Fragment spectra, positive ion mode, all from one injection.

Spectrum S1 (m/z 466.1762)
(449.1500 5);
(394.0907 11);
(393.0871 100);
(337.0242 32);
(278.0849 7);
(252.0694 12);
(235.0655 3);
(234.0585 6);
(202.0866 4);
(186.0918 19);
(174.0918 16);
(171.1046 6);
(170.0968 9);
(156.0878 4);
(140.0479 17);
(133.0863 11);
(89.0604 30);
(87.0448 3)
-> Ion formula probably C19H34NO8P2+. This ion alone may not settle the call. Confidence 0.60. Retention 18.2 min.
Peak formulas, by exact mass: 89.0604 C4H9O2+ | 133.0863 C6H13O3+ | 186.0918 C12H12NO+ | 202.0866 C12H12NO2+ | 337.0242 C11H15O8P2+ loss of C8H19N | 393.0871 C15H23O8P2+ loss of C4H11N | 449.1500 C19H31O8P2+ loss of NH3

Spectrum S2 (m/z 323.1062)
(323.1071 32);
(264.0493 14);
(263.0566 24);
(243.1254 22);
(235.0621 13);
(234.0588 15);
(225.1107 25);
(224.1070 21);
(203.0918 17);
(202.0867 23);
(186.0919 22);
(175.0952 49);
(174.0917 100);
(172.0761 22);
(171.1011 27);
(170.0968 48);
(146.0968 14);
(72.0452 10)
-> By mass alone: 146.0968 C10H12N+, 72.0452 C3H6NO+. No confident formula. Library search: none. Retention 18.2 min.

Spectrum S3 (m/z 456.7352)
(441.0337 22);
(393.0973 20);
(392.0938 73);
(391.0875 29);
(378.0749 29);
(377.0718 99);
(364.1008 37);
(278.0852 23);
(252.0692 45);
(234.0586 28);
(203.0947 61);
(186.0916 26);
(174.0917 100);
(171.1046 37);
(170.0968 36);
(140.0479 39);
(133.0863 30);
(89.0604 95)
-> By mass alone: 89.0604 C4H9O2+. No confident formula. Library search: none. Retention 18.2 min.

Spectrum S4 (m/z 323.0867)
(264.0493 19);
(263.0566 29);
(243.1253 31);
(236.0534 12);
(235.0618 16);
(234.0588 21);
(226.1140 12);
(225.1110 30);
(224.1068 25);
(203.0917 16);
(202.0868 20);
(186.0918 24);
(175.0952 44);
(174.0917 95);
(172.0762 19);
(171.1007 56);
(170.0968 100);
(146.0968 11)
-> Mass differences fit H3PO4 to 225.1110. No confident formula. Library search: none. Retention 18.2 min.

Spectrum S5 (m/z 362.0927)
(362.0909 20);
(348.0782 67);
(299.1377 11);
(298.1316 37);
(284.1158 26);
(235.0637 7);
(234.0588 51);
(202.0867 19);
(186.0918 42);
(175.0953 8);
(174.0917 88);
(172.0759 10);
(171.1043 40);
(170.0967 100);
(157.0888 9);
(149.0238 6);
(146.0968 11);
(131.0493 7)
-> Ion formula probably C15H16N5O4S+. Confidence 0.55. Retention 18.2 min.
Peak formulas, by exact mass: 131.0493 C9H7O+ | 146.0968 C10H12N+ | 149.0238 C8H5O3+ | 172.0759 C11H10NO+ loss of C4H6N4O3S | 186.0918 C12H12NO+ loss of C3H4N4O3S | 202.0867 C12H12NO2+ loss of C3H4N4O2S | 234.0588 C12H12NO2S+ loss of C3H4N4O2 | 284.1158 C14H14N5O2+ loss of CH2O2S | 298.1316 C15H16N5O2+ loss of O2S | 348.0782 C14H14N5O4S+ loss of CH2 | 362.0909 precursor
Chance of each structure for C15H15N5O4S [M+H]+: CN(C)c1cccc2c(S(=O)(=O)Nc3n[nH]c(C(=O)O)n3)cccc12 (in silico) (0.10) | other (0.90)

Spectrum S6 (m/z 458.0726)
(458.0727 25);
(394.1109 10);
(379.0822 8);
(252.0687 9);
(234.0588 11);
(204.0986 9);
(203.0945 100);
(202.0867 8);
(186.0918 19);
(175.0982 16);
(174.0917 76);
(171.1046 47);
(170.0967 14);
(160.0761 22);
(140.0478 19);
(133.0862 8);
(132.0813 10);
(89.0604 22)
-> By mass alone: 132.0813 C9H10N+, 89.0604 C4H9O2+. No confident formula. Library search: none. Retention 18.2 min.

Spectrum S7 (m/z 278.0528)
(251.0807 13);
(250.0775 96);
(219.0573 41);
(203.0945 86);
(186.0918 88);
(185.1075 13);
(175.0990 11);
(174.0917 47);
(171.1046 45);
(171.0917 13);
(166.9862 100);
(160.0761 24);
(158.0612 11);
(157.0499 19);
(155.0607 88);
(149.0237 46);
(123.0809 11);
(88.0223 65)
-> No confident formula. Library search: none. Retention 18.2 min.

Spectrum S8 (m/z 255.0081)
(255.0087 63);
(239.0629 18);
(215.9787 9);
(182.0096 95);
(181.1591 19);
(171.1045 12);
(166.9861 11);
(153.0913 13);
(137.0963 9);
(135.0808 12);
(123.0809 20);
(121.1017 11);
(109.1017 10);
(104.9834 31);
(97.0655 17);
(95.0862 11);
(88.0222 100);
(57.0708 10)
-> Ion formula probably C10H11N2S3+. Confidence 0.57. Retention 18.2 min.
Peak formulas, by exact mass: 88.0222 C3H6NS+ loss of C7H5NS2 | 104.9834 C3H5S2+ loss of C7H6N2S | 166.9861 C7H5NS2+• | 182.0096 C8H8NS2+ loss of C2H3NS | 255.0087 precursor
Chance of each structure for C10H10N2S3 [M+H]+: 1,3-benzothiazol-2-yl N,N-dimethylcarbamodithioate, CN(C)C(=S)Sc1nc2ccccc2s1 (0.38) | other (0.62)

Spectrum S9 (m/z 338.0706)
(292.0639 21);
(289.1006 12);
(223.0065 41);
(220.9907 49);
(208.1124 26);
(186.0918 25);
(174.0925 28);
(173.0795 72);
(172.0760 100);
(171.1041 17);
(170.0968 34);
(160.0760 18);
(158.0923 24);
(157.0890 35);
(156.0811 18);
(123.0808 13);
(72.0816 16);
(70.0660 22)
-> By mass alone: 156.0811 C11H10N+, 72.0816 C4H10N+, 70.0660 C4H8N+. No confident formula. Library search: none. Retention 18.2 min.

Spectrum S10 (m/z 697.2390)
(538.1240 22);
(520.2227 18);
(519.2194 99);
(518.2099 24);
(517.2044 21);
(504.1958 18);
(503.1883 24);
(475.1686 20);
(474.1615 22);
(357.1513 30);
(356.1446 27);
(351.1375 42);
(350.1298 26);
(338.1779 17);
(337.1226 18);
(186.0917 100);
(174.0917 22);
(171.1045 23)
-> No confident formula. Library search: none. Retention 18.2 min.

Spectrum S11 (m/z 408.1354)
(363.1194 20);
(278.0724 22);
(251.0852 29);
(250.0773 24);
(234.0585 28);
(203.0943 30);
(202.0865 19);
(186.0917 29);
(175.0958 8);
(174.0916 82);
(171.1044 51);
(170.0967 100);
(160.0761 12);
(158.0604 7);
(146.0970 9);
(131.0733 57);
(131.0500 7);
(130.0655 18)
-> By mass alone: 146.0970 C10H12N+, 130.0655 C9H8N+. No confident formula. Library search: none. Retention 18.2 min.

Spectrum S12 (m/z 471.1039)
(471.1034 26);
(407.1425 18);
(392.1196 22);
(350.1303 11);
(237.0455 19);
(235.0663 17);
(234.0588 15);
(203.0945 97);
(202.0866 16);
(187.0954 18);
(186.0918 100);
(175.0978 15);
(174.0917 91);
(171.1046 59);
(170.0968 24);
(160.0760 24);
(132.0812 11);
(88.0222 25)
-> By mass alone: 132.0812 C9H10N+. No confident formula. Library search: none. Retention 18.2 min.

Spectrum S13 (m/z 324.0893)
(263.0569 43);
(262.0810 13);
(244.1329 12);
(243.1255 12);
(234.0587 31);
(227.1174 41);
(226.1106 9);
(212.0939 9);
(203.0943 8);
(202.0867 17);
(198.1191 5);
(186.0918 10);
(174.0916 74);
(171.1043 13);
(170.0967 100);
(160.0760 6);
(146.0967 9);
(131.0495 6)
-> Likely calcium adduct ion: CaC15H19NO3Na+. Confidence 0.51. Retention 18.2 min.

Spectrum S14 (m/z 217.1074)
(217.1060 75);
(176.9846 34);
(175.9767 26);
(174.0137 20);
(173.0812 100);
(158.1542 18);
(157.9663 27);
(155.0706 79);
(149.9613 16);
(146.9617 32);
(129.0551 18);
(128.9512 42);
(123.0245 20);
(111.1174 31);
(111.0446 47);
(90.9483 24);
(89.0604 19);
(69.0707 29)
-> Ion formula probably C10H17O5+. Retention 18.2 min.

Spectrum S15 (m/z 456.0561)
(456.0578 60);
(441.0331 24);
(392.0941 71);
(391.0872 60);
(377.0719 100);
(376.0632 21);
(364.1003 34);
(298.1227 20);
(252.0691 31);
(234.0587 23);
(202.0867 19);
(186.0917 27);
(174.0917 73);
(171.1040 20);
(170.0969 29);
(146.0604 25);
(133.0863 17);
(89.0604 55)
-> By mass alone: 89.0604 C4H9O2+. Tentative formulas, best first: C13H18N3O13S+ 0.18. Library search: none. Retention 18.2 min.

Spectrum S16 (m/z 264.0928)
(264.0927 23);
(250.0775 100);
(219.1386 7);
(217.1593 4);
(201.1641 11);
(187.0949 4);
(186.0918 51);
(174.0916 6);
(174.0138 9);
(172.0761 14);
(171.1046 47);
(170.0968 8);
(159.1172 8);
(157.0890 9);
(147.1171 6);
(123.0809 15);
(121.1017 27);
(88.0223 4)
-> No confident formula. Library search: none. Retention 18.2 min.

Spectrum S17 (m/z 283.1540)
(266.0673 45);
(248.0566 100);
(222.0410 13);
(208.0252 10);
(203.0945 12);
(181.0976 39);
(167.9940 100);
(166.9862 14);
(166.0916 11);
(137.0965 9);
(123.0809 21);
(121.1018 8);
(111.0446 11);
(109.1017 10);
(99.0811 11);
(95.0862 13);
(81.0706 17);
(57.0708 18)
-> By mass alone: 123.0809 C8H11O+, 121.1018 C9H13+, 111.0446 C6H7O2+, 109.1017 C8H13+, 99.0811 C6H11O+, 95.0862 C7H11+, 81.0706 C6H9+, 57.0708 C4H9+. No confident formula. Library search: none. Retention 18.3 min.

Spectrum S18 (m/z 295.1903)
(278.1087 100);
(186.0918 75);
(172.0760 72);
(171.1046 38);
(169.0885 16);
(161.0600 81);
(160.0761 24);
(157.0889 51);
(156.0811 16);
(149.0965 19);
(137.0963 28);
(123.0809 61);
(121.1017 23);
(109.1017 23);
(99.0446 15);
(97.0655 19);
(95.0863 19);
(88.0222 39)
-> Ion formula probably C17H27O4+. Retention 18.3 min.

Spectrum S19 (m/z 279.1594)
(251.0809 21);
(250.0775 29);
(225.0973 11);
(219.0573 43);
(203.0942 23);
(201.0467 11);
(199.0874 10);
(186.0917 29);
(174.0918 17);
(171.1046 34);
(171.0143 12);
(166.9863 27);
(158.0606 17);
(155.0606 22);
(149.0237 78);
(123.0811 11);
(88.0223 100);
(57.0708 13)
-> Ion formula probably C16H23O4+. Retention 18.3 min.

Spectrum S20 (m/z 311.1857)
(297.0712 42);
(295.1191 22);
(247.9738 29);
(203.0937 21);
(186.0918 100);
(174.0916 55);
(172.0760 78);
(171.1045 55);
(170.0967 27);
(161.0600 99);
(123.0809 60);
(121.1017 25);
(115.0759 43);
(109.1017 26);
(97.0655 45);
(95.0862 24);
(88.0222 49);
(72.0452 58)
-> By mass alone: 123.0809 C8H11O+, 121.1017 C9H13+, 115.0759 C6H11O2+, 109.1017 C8H13+, 97.0655 C6H9O+, 95.0862 C7H11+, 72.0452 C3H6NO+. No confident formula. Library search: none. Retention 18.3 min.

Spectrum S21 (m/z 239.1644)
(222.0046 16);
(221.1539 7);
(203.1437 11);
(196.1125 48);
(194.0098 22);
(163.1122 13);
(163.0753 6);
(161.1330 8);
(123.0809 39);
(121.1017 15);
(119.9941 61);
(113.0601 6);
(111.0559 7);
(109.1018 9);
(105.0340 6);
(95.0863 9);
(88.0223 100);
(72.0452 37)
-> Ion formula probably C14H23O3+. Much of the strong signal is not assigned to this ion. Retention 18.3 min.

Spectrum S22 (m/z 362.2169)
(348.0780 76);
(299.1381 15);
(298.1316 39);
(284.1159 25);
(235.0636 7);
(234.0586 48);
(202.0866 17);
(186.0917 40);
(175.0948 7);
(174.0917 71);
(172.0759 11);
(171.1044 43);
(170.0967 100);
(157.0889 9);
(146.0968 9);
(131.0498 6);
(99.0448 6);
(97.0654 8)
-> By mass alone: 146.0968 C10H12N+, 99.0448 C5H7O2+, 97.0654 C6H9O+. No confident formula. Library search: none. Retention 18.3 min.

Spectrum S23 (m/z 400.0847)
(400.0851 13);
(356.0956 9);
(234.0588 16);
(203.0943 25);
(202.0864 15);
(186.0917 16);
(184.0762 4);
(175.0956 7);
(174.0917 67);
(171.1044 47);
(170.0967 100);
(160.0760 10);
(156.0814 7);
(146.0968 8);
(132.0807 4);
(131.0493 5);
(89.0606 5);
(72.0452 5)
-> By mass alone: 156.0814 C11H10N+, 146.0968 C10H12N+. Tentative formulas, best first: C20H18NO6S+ 0.24. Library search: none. Retention 18.3 min.

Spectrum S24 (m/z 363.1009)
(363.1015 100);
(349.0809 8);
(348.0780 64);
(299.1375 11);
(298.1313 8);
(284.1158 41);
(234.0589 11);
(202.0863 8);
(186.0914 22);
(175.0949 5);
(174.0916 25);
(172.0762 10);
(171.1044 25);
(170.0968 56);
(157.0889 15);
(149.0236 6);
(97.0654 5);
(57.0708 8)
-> Likely formula C17H18N2O5S ([M+H]+, ion C17H19N2O5S+). Confidence 0.70. Retention 18.3 min.
Peak formulas, by exact mass: 57.0708 C4H9+ | 97.0654 C6H9O+ | 149.0236 C8H5O3+ | 157.0889 C11H11N+• | 172.0762 C11H10NO+ loss of C6H9NO4S | 186.0914 C12H12NO+ loss of C5H7NO4S | 202.0863 C12H12NO2+ loss of C5H7NO3S | 234.0589 C12H12NO2S+ loss of C5H7NO3 | 348.0780 C16H16N2O5S+• | 363.1015 precursor
Chance of each structure: CN(C)c1cccc2c(S(=O)(=O)N3C(=O)CCC3C(=O)O)cccc12 as [M+H]+ (in silico) (0.06) | CN(C)c1cccc2c(S(=O)(=O)NC(CCC(=O)O)C(=O)O)cccc12 as [M+H-H2O]+ (0.05) | other (0.89)

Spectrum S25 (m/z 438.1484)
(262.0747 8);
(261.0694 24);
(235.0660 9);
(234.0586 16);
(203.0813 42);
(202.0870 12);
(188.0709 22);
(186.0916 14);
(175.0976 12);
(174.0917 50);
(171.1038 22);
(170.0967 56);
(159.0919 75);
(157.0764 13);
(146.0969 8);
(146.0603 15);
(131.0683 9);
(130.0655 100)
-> [M+H]+ of C23H23N3O4S; best candidate, uncertain: CN(C)c1cccc2c(S(=O)(=O)NC(Cc3c[nH]c4ccccc34)C(=O)O)cccc12. Confidence 0.59. Retention 18.3 min.
Peak formulas, by exact mass: 130.0655 C9H8N+ | 146.0603 C9H8NO+ | 146.0969 C10H12N+ | 157.0764 C10H9N2+ | 159.0919 C10H11N2+ | 186.0916 C12H12NO+ | 188.0709 C11H10NO2+ | 202.0870 C12H12NO2+ | 234.0586 C12H12NO2S+
Chance of each structure for C23H23N3O4S [M+H]+: CN(C)c1cccc2c(S(=O)(=O)NC(Cc3c[nH]c4ccccc34)C(=O)O)cccc12 (0.59) | other (0.41)

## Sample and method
Source given for the study: environmental samples
Study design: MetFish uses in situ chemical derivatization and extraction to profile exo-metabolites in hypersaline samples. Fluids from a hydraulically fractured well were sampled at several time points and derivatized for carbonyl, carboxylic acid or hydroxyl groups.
Material: fracking fluid
Method: amino acid targeted analysis
Project: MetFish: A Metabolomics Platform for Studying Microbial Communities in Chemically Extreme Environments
